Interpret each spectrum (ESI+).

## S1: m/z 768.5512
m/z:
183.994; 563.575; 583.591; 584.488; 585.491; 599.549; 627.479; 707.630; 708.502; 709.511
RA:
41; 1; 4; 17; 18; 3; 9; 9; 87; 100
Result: Composition C43H79NO8P+; not identified further. This scan alone may not settle the call. Observed at 1061 s.

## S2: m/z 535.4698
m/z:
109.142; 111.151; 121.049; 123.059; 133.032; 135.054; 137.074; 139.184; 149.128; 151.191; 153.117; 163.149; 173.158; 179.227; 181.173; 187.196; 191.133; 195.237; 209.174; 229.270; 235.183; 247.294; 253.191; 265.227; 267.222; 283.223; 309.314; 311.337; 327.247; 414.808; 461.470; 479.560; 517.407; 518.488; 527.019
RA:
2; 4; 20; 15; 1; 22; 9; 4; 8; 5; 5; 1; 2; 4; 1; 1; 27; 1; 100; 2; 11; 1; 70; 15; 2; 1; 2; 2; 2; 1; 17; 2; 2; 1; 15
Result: Composition C34H63O4+; not identified further. This scan alone may not settle the call. Some main peaks are unassigned, so the spectrum may be mixed. Observed at 1070 s.

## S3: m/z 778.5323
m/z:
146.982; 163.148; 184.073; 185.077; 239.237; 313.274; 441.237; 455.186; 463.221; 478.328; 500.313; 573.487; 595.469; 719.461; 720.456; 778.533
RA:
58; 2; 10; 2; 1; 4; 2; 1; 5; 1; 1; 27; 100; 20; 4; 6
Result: Tentative composition C42H78NNaO8P+. Class: Glycerophospholipids. (p = 0.51). Observed at 1071 s.
Fragment ions: 778.533: C42H78NNaO8P+ precursor; 720.456: C38H68NNaO8P+ loss of C4H10; 719.461: C39H69NaO8P+ loss of C3H9N; 463.221: C23H37NaO6P+; 313.274: C19H37O3+; 146.982: C2H5NaO4P+

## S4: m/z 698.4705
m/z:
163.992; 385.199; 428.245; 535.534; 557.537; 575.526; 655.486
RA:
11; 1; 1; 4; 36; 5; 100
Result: Composition C36H70NNaO8P+; not identified further. This scan alone may not settle the call. Some main peaks are unassigned, so the spectrum may be mixed. Observed at 1075 s.

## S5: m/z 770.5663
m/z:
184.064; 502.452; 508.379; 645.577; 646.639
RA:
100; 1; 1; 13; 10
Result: Tentative composition C43H81NO8P+. Class: Glycerophospholipids. This scan alone may not settle the call. (p = 0.89). Observed at 1080 s.

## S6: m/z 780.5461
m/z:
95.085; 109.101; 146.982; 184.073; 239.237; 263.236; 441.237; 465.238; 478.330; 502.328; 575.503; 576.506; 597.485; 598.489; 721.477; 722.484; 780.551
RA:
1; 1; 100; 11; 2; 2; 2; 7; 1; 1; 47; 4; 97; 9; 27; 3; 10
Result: C42H80NNaO8P+; most likely C42H80NO8P as [M+Na]+. No structure assigned. Class: Glycerophospholipids. (p = 0.83). Observed at 1135 s.
Fragment ions: 780.551: C42H80NNaO8P+ precursor; 721.477: C39H71NaO8P+ loss of C3H9N; 465.238: C23H39NaO6P+; 146.982: C2H5NaO4P+

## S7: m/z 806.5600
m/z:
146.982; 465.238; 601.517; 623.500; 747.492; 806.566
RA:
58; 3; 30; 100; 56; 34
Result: Tentative composition C44H82NNaO8P+. Class: Glycerophospholipids. This scan alone may not settle the call. (p = 0.72). Observed at 1138 s.
Fragment ions: 806.566: C44H82NNaO8P+ precursor; 747.492: C41H73NaO8P+ loss of C3H9N; 146.982: C2H5NaO4P+

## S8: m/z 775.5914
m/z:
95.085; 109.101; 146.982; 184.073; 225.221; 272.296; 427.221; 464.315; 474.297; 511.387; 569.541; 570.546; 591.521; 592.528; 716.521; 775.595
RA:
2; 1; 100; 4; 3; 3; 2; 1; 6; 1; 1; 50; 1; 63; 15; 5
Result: Tentative composition C42H84N2O8P+. Class: Glycerophospholipids. This scan alone may not settle the call. (p = 0.79). Observed at 1157 s.
Fragment ions: 775.595: C42H84N2O8P+ precursor; 716.521: C39H75NO8P+ loss of C3H9N; 592.528: C37H70NO4+; 570.546: C35H72NO4+; 474.297: C24H45NO6P+; 184.073: C5H15NO4P+

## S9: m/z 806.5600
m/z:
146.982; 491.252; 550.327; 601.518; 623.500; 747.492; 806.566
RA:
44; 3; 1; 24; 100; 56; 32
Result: Tentative composition C44H82NNaO8P+. Class: Glycerophospholipids. (p = 0.74). Observed at 1161 s.
Fragment ions: 806.566: C44H82NNaO8P+ precursor; 747.492: C41H73NaO8P+ loss of C3H9N; 146.982: C2H5NaO4P+

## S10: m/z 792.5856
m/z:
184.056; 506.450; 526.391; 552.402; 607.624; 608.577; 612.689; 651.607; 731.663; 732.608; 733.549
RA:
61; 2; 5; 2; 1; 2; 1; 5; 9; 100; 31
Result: Tentative composition C46H83NO7P+. This scan alone may not settle the call. Observed at 1185 s.

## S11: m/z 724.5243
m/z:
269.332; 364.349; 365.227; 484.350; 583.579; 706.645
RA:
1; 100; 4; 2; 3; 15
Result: Composition C41H75NO7P+; not identified further. This scan alone may not settle the call. Some main peaks are unassigned, so the spectrum may be mixed. Observed at 1197 s.

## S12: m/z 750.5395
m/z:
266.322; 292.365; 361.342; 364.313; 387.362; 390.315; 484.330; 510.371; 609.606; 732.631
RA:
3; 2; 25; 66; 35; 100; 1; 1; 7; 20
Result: Tentative composition C43H77NO7P+. This scan alone may not settle the call. (p = 0.73). Observed at 1207 s.
Fragment ions: 390.315: C28H40N+; 387.362: C27H47O+

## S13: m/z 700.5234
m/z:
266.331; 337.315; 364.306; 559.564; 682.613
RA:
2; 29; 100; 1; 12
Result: Tentative composition C39H75NO7P+. This scan alone may not settle the call. Observed at 1221 s.

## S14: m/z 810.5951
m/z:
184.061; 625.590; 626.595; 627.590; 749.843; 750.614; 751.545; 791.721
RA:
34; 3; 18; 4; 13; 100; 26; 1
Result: C46H85NO8P+; most likely C46H84NO8P as [M+H]+. No structure assigned. Class: Glycerophospholipids. This scan alone may not settle the call. (p = 0.89). Observed at 1241 s.
Fragment ions: 627.590: C39H79O5+

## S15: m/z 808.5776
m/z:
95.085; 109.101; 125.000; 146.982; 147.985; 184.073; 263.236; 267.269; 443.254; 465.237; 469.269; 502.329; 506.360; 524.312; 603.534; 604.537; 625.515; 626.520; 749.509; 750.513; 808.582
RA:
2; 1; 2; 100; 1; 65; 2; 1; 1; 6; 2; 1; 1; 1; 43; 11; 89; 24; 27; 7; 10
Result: A weak lead: PC 36:2, C44H84NO8P, [M+Na]+. This scan alone may not settle the call. (p = 0.65). Observed at 1252 s.
Fragment ions: 808.582: C44H84NNaO8P+ precursor; 749.509: C41H75NaO8P+ loss of C3H9N; 465.237: C23H39NaO6P+; 146.982: C2H5NaO4P+

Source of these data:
Species: Homo sapiens
Mass spectrometer: LTQ Velos ETD
Material: blood plasma
Clinical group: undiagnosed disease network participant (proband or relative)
Method: LC-MS/MS lipidomics positive mode
Data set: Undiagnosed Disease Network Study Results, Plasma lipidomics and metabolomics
